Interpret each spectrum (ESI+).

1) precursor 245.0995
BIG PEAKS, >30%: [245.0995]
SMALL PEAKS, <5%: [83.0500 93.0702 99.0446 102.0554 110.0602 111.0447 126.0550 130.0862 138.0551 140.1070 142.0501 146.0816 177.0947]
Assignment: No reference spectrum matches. No confident formula. Low-mass fragments fit 140.1070 C8H14NO+, 138.0551 C7H8NO2+, 126.0550 C6H8NO2+, 110.0602 C6H8NO+, 102.0554 C4H8NO2+, 93.0702 C7H9+. Elutes at 98 s.

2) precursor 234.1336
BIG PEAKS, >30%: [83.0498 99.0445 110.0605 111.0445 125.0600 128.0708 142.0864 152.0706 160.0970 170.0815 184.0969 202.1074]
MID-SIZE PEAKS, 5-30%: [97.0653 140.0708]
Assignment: Tentatively N-(4-hydroxy-2,5-dimethoxy-6-methyloxan-3-yl)acetamide, COC1OC(C)C(OC)C(O)C1NC(C)=O or a related isomer (C10H19NO5, [M+H]+). Elutes at 100 s.
Peak assignments: 202.1074 C9H16NO4+ (loss of CH4O) | 184.0969 C9H14NO3+ (loss of CH6O2) | 170.0815 C8H12NO3+ (loss of C2H8O2) | 160.0970 C7H14NO3+ (loss of C3H6O2) | 152.0706 C8H10NO2+ (loss of C2H10O3) | 142.0864 C7H12NO2+ (loss of C3H8O3) | 140.0708 C7H10NO2+ (loss of C3H10O3) | 128.0708 C6H10NO2+ | 125.0600 C7H9O2+ | 111.0445 C6H7O2+ | 110.0605 C6H8NO+ | 99.0445 C5H7O2+ | 97.0653 C6H9O+ | 83.0498 C5H7O+

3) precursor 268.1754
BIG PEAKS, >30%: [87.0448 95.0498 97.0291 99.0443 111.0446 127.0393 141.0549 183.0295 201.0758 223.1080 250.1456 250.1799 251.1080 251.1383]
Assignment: Ion formula probably C11H26NO6+. The call may need more than this one scan. Elutes at 100 s.
Peak assignments: 141.0549 C7H9O3+ | 127.0393 C6H7O3+ | 111.0446 C6H7O2+ | 99.0443 C5H7O2+ | 97.0291 C5H5O2+ | 95.0498 C6H7O+ | 87.0448 C4H7O2+

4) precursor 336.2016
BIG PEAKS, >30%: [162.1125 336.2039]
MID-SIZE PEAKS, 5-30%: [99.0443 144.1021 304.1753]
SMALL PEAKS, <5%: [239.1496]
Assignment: Ion C15H30NO7+, likely [M+H]+ of C15H29NO7; structure open. Elutes at 101 s.
Peak assignments: 336.2039 C15H30NO7+ (precursor) | 304.1753 C14H26NO6+ (loss of CH4O) | 239.1496 C10H23O6+ (loss of C5H7NO) | 162.1125 C7H16NO3+ | 144.1021 C7H14NO2+ | 99.0443 C5H7O2+

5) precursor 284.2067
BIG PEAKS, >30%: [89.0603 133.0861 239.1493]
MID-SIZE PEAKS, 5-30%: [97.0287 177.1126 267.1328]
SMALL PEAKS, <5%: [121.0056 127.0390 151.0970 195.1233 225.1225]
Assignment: Ion C12H30NO6+, likely [M+NH4]+ of C12H26O6; structure open. Class: Organooxygen compounds. Elutes at 102 s.
Peak assignments: 239.1493 C10H23O6+ (loss of C2H7N) | 195.1233 C8H19O5+ (loss of C4H11NO) | 151.0970 C6H15O4+ | 127.0390 C6H7O3+ | 97.0287 C5H5O2+ | 89.0603 C4H9O2+
Candidates for C12H26O6 [M+NH4]+, with the chance of each: 3,6,9,12,15-Pentaoxaheptadecan-1-ol, CCOCCOCCOCCOCCOCCO: 41% | other: 59%

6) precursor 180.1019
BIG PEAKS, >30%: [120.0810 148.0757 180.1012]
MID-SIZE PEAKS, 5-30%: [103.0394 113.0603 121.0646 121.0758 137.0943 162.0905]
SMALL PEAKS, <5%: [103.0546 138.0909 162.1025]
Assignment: Ion C10H14NO2+, likely [M+H]+ of C10H13NO2; structure open. Elutes at 104 s.
Peak assignments: 180.1012 C10H14NO2+ (precursor) | 148.0757 C9H10NO+ (loss of CH4O) | 138.0909 C8H12NO+ (loss of C2H2O) | 121.0646 C8H9O+ (loss of C2H5NO) | 120.0810 C8H10N+ (loss of C2H4O2) | 113.0603 C6H9O2+ (loss of C4H5N) | 103.0546 C8H7+ (loss of C2H7NO2)

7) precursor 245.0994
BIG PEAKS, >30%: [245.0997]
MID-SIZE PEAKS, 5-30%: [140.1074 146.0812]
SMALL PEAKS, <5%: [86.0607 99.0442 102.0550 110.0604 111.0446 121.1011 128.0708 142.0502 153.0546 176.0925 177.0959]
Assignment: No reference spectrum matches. No confident formula. Low-mass fragments fit 140.1074 C8H14NO+, 128.0708 C6H10NO2+, 121.1011 C9H13+, 110.0604 C6H8NO+, 102.0550 C4H8NO2+. Elutes at 104 s.

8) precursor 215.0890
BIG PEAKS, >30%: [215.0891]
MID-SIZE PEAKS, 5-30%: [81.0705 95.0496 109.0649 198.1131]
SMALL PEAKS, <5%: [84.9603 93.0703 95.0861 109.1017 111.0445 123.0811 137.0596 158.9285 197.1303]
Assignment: Ion formula probably C8H16NaO5+. This scan alone may not settle the call. Elutes at 107 s.

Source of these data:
Source given for the study: environmental samples
Acquired on: Q Exactive
Study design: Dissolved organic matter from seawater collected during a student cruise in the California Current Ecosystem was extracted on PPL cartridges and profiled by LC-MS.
Material: seawater dissolved organic matter
Setting: California Current Ecosystem, open ocean
Extract: solid-phase extraction, PPL cartridge
Project: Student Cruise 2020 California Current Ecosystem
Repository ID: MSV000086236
